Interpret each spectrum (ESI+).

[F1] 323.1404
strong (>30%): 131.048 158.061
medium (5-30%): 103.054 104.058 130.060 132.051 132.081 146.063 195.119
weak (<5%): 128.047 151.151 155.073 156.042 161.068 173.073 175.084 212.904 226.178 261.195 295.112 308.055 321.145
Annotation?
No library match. No formula scored well. Small ions: 132.081 C9H10N+, 103.054 C8H7+. Eluted at 3.9 min.

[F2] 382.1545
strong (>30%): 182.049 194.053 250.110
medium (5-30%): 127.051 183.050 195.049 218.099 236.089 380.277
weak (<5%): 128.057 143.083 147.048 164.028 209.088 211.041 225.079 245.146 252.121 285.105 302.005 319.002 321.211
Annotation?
Likely formula C16H23N5O4S ([M+H]+, ion C16H24N5O4S+). Confidence 0.75. Eluted at 4.2 min.
Fragment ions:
252.121: C13H18NO4+ (loss of C3H6N4S)
225.079: C9H13N4OS+ (loss of C7H11NO3)
218.099: C13H16NS+ (loss of C3H8N4O4)
211.041: C10H11O3S+ (loss of C6H13N5O)
147.048: C6H11O2S+
127.051: C5H7N2O2+
Structure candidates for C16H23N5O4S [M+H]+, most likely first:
0.48 CSc1nc(NCC=C(C)C)c2ncn(C3OC(CO)C(O)C3O)c2n1
0.08 C=C(C)CCNc1nc(SC)nc2c1ncn2C1OC(CO)C(O)C1O
0.44 something else

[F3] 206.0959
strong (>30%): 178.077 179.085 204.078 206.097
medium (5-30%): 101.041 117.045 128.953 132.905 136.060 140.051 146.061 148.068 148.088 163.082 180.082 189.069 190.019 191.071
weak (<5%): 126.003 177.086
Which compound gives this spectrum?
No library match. Formula candidates: C7H16N3O2S+ (score 0.11, explains 52%). Precursor loses HCN to 179.085. Eluted at 4.1 min.

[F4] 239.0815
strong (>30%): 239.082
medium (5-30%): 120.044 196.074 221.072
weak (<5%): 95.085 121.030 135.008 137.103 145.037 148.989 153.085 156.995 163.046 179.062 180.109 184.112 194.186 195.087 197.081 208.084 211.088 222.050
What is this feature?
Composition C14H11N2O2+; not identified further. Eluted at 3.5 min.

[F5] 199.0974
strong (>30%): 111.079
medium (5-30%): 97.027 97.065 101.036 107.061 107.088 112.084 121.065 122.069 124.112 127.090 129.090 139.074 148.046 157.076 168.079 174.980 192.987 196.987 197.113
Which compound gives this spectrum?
Likely formula C10H14O4 ([M+H]+, ion C10H15O4+). A better scan would help confirm this. Confidence 0.77. Eluted at 3.2 min.
Fragment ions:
139.074: C8H11O2+ (loss of C2H4O2)
129.090: C7H13O2+ (loss of C3H2O2)
121.065: C8H9O+ (loss of C2H6O3)
111.079: C7H11O+ (loss of C3H4O3)
97.065: C6H9O+ (loss of C4H6O3)
97.027: C5H5O2+ (loss of C5H10O2)

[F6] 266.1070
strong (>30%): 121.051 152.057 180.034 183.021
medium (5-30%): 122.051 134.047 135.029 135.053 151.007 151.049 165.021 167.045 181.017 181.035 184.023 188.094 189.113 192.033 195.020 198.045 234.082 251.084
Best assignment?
Likely formula C11H15N5OS ([M+H]+, ion C11H16N5OS+). Likely class: Imidazopyrimidines. Confidence 0.87. Eluted at 3.5 min.
Fragment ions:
234.082: C10H12N5S+ (loss of CH4O)
198.045: C6H8N5OS+ (loss of C5H8)
192.033: C7H6N5S+ (loss of C4H10O)
189.113: C10H13N4+ (loss of CH3NOS)
181.017: C6H5N4OS+ (loss of C5H11N)
180.034: C6H6N5S+ (loss of C5H10O)
152.057: C5H6N5O+ (loss of C6H10S)
151.007: C5H3N4S+ (loss of C6H13NO)
135.029: C5H3N4O+ (loss of C6H13NS)
134.047: C5H4N5+ (loss of C6H12OS)
121.051: C5H5N4+ (loss of C6H11NOS)
Structure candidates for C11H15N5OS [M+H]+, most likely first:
0.20 CC(C)=CCNc1nc(S(C)=O)nc2nc[nH]c12 (in silico)
0.80 something else

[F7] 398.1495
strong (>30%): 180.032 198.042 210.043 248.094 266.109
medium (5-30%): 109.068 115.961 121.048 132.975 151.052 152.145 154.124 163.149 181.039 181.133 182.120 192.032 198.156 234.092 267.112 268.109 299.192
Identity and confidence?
Likely formula C16H23N5O5S ([M+H]+, ion C16H24N5O5S+). Likely class: Purine nucleosides. Confidence 0.90. Eluted at 3.5 min.
Fragment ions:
181.133: C10H17N2O+
163.149: C12H19+
154.124: C9H16NO+
151.052: C4H11N2O2S+
Structure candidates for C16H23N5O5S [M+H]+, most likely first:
0.08 2-Methylthioribosyl-trans-zeatin, CSc1nc(NCC=C(C)CO)c2ncn(C3OC(CO)C(O)C3O)c2n1
0.04 CC(C)=CCNc1nc(S(C)=O)nc2c1ncn2C1OC(CO)C(O)C1O (in silico)
0.88 something else

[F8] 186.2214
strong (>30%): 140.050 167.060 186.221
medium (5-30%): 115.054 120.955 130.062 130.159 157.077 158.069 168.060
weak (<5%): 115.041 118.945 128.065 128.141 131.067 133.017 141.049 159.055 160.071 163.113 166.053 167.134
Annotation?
Composition C12H28N+; not identified further. Much of the strong signal is not assigned to this ion. Eluted at 3.6 min.

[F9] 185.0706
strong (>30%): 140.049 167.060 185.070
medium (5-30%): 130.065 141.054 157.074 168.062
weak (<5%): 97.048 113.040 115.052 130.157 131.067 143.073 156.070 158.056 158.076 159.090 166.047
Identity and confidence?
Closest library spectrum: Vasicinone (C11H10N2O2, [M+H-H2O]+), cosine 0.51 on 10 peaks; too weak to name it. Formula candidates: C11H9N2O+ (score 0.95, explains 49%). If right, neutral C11H8N2O, [M+H]+. Assuming C11H9N2O+: fragments: 167.060 C11H7N2+, 140.049 C10H6N+, 130.065 C9H8N+. Precursor loses H2O to 167.060, CH3NO to 140.049. Eluted at 3.6 min.

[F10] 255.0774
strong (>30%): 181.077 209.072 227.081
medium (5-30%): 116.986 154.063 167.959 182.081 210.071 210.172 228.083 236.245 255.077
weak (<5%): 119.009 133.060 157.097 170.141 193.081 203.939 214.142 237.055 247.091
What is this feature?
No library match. Formula candidates: C14H11N2O3+ (score 0.55, explains 45%); C12H16O4P+ (score 0.34, explains 42%). If right, neutral C14H10N2O3, [M+H]+. Assuming C14H11N2O3+: fragments: 227.081 C13H11N2O2+, 209.072 C13H9N2O+, 181.077 C12H9N2+. Precursor loses CO to 227.081, CH2O2 to 209.072, C2H2O3 to 181.077. Eluted at 4.3 min.

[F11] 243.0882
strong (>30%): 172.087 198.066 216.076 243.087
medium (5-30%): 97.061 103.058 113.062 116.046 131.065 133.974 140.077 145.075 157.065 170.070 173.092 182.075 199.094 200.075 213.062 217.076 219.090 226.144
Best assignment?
Likely lumichrome, Cc1cc2nc3[nH]c(=O)[nH]c(=O)c3nc2cc1C (C12H10N4O2, [M+H]+). Likely class: Pteridines and derivatives. Confidence 0.88. Eluted at 3.3 min.
Fragment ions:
243.087: C12H11N4O2+ (precursor)
216.076: C11H10N3O2+ (loss of HCN)
198.066: C11H8N3O+ (loss of CH3NO)
172.087: C10H10N3+ (loss of C2HNO2)
170.070: C10H8N3+ (loss of C2H3NO2)
145.075: C9H9N2+ (loss of C3H2N2O2)
116.046: C3H6N3O2+ (loss of C9H5N)
Structure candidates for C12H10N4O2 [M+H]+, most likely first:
0.88 lumichrome, Cc1cc2nc3[nH]c(=O)[nH]c(=O)c3nc2cc1C
0.12 something else

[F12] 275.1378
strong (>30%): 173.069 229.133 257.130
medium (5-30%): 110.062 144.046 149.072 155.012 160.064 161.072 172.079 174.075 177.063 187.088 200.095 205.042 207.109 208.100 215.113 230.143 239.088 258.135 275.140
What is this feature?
Likely formula C15H18N2O3 ([M+H]+, ion C15H19N2O3+). Confidence 0.83. Eluted at 3.4 min.
Fragment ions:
275.140: C15H19N2O3+ (precursor)
257.130: C15H17N2O2+ (loss of H2O)
229.133: C14H17N2O+ (loss of CH2O2)
173.069: C10H9N2O+ (loss of C5H10O2)
161.072: C9H9N2O+ (loss of C6H10O2)
Structure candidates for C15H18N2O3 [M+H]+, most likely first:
0.19 Imazamethabenz, Cc1ccc(C(=O)O)c(C2=NC(=O)C(C)(C(C)C)N2)c1
0.81 something else

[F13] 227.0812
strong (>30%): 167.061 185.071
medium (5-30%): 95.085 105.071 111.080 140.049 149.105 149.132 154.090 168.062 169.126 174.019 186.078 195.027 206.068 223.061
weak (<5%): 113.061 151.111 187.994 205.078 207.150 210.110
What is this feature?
Likely formula C13H10N2O2 ([M+H]+, ion C13H11N2O2+). A better scan would help confirm this. Confidence 0.91. Eluted at 3.4 min.
Fragment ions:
185.071: C11H9N2O+ (loss of C2H2O)
167.061: C11H7N2+ (loss of C2H4O2)
140.049: C10H6N+ (loss of C3H5NO2)
Structure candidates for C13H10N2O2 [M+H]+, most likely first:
0.40 methyl 9H-pyrido[3,4-b]indole-3-carboxylate, COC(=O)c1cc2c(cn1)[nH]c1ccccc12
0.11 COC(=O)c1nccc2c1[nH]c1ccccc12
0.49 something else

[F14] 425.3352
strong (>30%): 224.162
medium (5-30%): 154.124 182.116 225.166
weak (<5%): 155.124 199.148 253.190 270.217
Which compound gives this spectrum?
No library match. Formula candidates: C24H45N2O4+ (score 0.20, explains 80%). Small ions: 154.124 C9H16NO+. Eluted at 3.5 min.

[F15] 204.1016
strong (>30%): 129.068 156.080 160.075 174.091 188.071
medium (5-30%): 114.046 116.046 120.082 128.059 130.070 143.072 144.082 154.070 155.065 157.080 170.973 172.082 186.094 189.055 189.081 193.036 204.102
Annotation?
Likely formula C12H13NO2 ([M+H]+, ion C12H14NO2+). Confidence 0.87. Eluted at 4.3 min.
Fragment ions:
204.102: C12H14NO2+ (precursor)
188.071: C11H10NO2+ (loss of CH4)
174.091: C11H12NO+ (loss of CH2O)
160.075: C10H10NO+ (loss of C2H4O)
156.080: C11H10N+ (loss of CH4O2)
129.068: C10H9+ (loss of C2H5NO2)

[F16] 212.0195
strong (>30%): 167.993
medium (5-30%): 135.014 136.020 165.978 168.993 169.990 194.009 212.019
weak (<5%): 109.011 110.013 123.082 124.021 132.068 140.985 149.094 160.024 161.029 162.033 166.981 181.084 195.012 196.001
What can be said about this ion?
Likely 2-(1,3-benzothiazol-2-ylsulfanyl)ethanol, OCCSc1nc2ccccc2s1 (C9H9NOS2, [M+H]+). Likely class: Benzothiazoles. Confidence 0.72. Eluted at 4.0 min.
Fragment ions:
212.019: C9H10NOS2+ (precursor)
194.009: C9H8NS2+ (loss of H2O)
167.993: C7H6NS2+ (loss of C2H4O)
165.978: C7H4NS2+ (loss of C2H6O)
Structure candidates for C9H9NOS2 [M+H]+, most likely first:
0.72 2-(1,3-benzothiazol-2-ylsulfanyl)ethanol, OCCSc1nc2ccccc2s1
0.03 1-(1,3-benzothiazol-2-ylsulfanyl)ethanol, CC(O)Sc1nc2ccccc2s1
0.03 2-(2,1-benzothiazol-3-ylsulfanyl)ethanol, OCCSc1snc2ccccc12
0.22 something else

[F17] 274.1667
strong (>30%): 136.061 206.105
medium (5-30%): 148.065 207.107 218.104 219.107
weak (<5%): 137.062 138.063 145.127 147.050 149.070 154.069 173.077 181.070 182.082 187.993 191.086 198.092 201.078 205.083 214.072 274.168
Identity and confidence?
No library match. No formula scored well. Precursor loses C4H8 to 218.104, C5H8 to 206.105. Eluted at 3.3 min.

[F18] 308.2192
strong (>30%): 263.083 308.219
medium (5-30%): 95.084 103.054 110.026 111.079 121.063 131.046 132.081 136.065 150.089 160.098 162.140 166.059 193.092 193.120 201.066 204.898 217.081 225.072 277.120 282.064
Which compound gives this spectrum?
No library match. No formula scored well. Small ions: 103.054 C8H7+. Eluted at 3.8 min.

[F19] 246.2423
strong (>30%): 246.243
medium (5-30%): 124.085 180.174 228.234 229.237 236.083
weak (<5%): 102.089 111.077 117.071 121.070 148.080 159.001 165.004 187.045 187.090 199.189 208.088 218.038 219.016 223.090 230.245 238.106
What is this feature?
Composition C14H32NO2+; not identified further. Eluted at 4.3 min.

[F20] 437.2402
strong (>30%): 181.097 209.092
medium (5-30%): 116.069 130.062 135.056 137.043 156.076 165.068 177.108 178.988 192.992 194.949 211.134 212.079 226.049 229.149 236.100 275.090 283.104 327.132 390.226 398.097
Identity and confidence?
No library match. No formula scored well. Small ions: 116.069 C5H10NO2+. Eluted at 3.0 min.

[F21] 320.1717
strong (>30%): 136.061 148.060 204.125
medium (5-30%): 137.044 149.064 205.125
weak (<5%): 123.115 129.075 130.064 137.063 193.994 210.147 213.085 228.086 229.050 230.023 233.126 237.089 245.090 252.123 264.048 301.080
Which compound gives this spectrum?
Likely formula C15H21N5O3 ([M+H]+, ion C15H22N5O3+). Confidence 0.94. Eluted at 3.1 min.
Fragment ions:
204.125: C10H14N5+ (loss of C5H8O3)
148.060: C6H6N5+ (loss of C9H16O3)
136.061: C5H6N5+ (loss of C10H16O3)
Structure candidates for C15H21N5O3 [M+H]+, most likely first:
0.30 CC(C)=CCNc1ncnc2c1ncn2C1CC(O)C(CO)O1
0.04 5  -Deoxy-deoxyzeatin riboside, CC(C)=CCNc1ncnc2c1ncn2C1OC(C)C(O)C1O
0.66 something else

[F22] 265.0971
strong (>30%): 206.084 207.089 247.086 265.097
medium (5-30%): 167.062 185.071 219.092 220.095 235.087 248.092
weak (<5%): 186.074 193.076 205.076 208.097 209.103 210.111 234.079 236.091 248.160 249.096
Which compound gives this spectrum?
Likely Perlolyrine, OCc1ccc(-c2nccc3c2[nH]c2ccccc23)o1 (C16H12N2O2, [M+H]+). Confidence 0.74. Eluted at 3.3 min.
Fragment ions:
265.097: C16H13N2O2+ (precursor)
247.086: C16H11N2O+ (loss of H2O)
235.087: C15H11N2O+ (loss of CH2O)
219.092: C15H11N2+ (loss of CH2O2)
205.076: C14H9N2+ (loss of C2H4O2)
185.071: C11H9N2O+ (loss of C5H4O)
Structure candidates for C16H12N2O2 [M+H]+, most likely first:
0.74 Perlolyrine, OCc1ccc(-c2nccc3c2[nH]c2ccccc23)o1
0.26 something else

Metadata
Organism: Actinomycetes
Study: T ISH SEVEN STRAIN MODELLING
Accession: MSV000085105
